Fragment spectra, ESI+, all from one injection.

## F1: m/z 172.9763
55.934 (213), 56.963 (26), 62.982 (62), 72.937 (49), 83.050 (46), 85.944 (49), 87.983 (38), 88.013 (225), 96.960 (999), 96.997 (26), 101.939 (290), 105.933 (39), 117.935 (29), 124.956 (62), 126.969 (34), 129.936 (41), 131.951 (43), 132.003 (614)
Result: Reads as inorganic or metal-containing ion. RT 1.0 min.

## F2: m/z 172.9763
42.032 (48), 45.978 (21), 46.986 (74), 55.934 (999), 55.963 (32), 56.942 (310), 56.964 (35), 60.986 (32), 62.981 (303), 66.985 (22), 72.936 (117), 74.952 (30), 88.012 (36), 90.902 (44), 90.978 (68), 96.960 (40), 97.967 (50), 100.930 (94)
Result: Reads as inorganic or metal-containing ion. RT 1.0 min.

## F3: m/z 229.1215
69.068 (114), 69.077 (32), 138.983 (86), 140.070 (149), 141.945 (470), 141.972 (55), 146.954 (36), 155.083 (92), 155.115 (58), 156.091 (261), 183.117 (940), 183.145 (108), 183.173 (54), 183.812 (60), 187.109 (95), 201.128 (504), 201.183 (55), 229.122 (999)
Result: Tentative composition C15H17O2+. RT 1.0 min.
Annotated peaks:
- 183.117 C14H15+ (loss of CH2O2)
- 201.128 C14H17O+ (loss of CO)
- 229.122 C15H17O2+ (precursor)

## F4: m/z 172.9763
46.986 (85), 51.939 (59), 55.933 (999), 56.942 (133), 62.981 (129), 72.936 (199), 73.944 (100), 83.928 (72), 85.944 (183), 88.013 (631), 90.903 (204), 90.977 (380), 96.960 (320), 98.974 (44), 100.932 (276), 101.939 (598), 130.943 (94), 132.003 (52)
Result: Reads as inorganic or metal-containing ion. RT 1.0 min.

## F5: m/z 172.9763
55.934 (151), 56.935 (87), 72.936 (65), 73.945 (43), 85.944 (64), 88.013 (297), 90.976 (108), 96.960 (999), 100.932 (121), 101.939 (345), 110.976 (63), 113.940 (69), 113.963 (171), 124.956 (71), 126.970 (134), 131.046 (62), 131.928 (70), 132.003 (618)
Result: Reads as inorganic or metal-containing ion. RT 0.9 min.

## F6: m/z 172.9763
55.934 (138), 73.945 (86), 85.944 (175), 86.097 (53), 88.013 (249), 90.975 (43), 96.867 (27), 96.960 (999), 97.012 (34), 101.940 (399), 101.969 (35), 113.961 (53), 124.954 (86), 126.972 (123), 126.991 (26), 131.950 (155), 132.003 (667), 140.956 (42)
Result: Reads as inorganic or metal-containing ion. RT 0.9 min.

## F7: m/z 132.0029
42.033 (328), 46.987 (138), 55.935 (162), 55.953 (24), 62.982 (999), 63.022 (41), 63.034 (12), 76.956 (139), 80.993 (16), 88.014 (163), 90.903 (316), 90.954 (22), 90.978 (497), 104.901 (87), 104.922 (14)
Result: Reads as inorganic or metal-containing ion. RT 1.0 min.

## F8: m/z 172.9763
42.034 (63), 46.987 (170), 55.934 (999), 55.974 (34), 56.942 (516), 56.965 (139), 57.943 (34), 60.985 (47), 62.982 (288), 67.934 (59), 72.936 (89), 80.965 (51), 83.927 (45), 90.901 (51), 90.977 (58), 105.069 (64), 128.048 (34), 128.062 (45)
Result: Reads as inorganic or metal-containing ion. RT 1.0 min.

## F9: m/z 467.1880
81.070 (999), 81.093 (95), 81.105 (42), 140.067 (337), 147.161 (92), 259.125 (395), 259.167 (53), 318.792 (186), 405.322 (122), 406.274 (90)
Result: Tentative composition C21H32NaO10+. A better scan would help confirm this. Much of the strong signal is not assigned to this ion. RT 1.1 min.

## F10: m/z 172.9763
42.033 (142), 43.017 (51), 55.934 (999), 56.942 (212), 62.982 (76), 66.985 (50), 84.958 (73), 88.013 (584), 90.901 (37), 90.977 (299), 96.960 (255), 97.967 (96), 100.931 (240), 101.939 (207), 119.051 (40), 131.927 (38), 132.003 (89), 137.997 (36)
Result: Reads as inorganic or metal-containing ion. RT 0.9 min.

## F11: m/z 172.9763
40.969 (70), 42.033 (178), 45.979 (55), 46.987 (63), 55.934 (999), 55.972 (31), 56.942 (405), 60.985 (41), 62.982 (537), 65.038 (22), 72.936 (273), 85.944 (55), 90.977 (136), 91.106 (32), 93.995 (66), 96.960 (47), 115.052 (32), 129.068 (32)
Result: Reads as inorganic or metal-containing ion. RT 1.0 min.

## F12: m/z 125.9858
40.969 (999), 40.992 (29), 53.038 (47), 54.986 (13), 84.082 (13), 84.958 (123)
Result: Reads as inorganic or metal-containing ion. RT 0.9 min.

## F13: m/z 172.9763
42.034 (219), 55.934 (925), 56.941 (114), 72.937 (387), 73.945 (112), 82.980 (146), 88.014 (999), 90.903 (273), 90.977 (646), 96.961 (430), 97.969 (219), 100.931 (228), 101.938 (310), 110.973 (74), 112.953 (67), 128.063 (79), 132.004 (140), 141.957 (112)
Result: Reads as inorganic or metal-containing ion. RT 0.9 min.

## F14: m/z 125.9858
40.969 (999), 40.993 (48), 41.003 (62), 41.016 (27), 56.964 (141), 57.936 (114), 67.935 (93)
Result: Reads as inorganic or metal-containing ion. RT 0.9 min.

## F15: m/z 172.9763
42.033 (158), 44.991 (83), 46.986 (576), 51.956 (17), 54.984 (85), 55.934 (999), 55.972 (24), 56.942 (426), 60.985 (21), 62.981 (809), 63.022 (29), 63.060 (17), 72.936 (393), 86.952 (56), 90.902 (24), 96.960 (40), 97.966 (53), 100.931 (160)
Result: Reads as inorganic or metal-containing ion. RT 0.9 min.

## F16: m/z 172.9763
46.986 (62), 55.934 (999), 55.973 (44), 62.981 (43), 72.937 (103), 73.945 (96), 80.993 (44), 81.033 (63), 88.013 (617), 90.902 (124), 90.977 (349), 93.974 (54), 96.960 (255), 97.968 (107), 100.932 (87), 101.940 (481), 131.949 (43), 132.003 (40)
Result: Reads as inorganic or metal-containing ion. RT 1.0 min.

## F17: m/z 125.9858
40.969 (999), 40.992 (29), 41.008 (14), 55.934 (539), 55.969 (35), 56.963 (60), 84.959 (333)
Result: Reads as inorganic or metal-containing ion. RT 0.9 min.

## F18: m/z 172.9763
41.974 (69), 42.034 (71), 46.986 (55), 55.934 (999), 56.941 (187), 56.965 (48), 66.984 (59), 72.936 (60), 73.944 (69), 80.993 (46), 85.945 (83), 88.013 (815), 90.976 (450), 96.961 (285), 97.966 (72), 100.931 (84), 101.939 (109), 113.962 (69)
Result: Reads as inorganic or metal-containing ion. RT 1.0 min.

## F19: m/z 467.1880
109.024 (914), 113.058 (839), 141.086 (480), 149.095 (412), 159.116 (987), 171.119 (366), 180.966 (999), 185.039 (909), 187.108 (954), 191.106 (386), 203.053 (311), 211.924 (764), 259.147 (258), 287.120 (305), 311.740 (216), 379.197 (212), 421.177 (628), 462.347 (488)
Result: Tentative composition C21H32NaO10+. RT 1.0 min.
Annotated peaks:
- 113.058 C4H10NaO2+
- 149.095 C10H13O+
- 159.116 C12H15+
- 187.108 C11H16NaO+
- 191.106 C12H15O2+
- 203.053 C6H12NaO6+
- 259.147 C20H19+
- 379.197 C17H31O9+ (loss of C4HNaO)

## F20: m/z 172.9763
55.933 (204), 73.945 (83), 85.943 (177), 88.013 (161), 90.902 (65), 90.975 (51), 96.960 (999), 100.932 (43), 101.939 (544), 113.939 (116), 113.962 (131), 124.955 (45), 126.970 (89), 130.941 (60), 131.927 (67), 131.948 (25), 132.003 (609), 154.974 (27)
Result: Reads as inorganic or metal-containing ion. RT 1.0 min.

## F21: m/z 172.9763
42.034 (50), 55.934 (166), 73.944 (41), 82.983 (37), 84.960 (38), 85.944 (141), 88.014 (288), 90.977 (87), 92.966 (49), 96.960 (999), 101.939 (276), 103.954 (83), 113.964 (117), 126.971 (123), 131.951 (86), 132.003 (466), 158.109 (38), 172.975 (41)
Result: Reads as inorganic or metal-containing ion. RT 1.1 min.

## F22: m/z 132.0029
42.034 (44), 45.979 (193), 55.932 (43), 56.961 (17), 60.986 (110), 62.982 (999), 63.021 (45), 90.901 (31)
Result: Reads as inorganic or metal-containing ion. RT 1.1 min.

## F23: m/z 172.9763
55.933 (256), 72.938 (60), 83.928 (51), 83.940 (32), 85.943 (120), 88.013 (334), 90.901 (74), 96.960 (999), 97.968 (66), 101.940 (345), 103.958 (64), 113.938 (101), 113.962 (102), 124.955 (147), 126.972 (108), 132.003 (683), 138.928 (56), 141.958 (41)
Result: Reads as inorganic or metal-containing ion. RT 1.0 min.

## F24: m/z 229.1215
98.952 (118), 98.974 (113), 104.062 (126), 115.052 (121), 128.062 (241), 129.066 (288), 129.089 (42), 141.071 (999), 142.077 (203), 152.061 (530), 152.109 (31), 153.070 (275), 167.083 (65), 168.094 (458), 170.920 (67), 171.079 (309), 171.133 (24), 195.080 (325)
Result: C15H17O2+; most likely C15H16O2 as [M+H]+. No structure assigned. RT 1.0 min.
Ranked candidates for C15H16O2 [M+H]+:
- 7-(2-hydroxypropan-2-yl)-4-methylazulene-1-carbaldehyde, Cc1ccc(C(C)(C)O)cc2c(C=O)ccc1-2: 0.05
- Mansonone C, CC1=Cc2c(C(C)C)ccc(C)c2C(=O)C1=O: 0.05
- something else: 0.90
Annotated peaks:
- 104.062 C8H8+•
- 128.062 C10H8+•
- 141.071 C11H9+ (loss of C4H8O2)
- 152.061 C12H8+•
- 153.070 C12H9+ (loss of C3H8O2)
- 168.094 C13H12+•
- 171.079 C12H11O+ (loss of C3H6O)
- 195.080 C14H11O+ (loss of CH6O)

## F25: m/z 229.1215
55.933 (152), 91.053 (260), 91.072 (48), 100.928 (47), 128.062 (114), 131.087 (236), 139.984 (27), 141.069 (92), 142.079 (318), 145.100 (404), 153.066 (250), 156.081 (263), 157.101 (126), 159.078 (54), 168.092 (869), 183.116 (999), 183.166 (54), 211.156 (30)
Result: C15H17O2+; most likely C15H16O2 as [M+H]+. No structure assigned. RT 0.9 min.
Ranked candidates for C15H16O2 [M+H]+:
- Chamazulenecarboxylic acid, Cc1ccc(C(C)C(=O)O)cc2c(C)ccc1-2: 0.15
- C=C1C(=O)OC2Cc3c(C)ccc(C)c3CC12: 0.03
- something else: 0.82
Annotated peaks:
- 91.053 C7H7+ (loss of C8H10O2)
- 128.062 C10H8+•
- 141.069 C11H9+ (loss of C4H8O2)
- 145.100 C11H13+ (loss of C4H4O2)
- 157.101 C12H13+ (loss of C3H4O2)
- 168.092 C13H12+•
- 183.116 C14H15+ (loss of CH2O2)

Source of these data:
Source: Thapsia garganica
Preparation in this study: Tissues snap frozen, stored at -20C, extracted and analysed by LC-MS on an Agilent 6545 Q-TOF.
Data set: Thapsia Chemical Defense
Tags: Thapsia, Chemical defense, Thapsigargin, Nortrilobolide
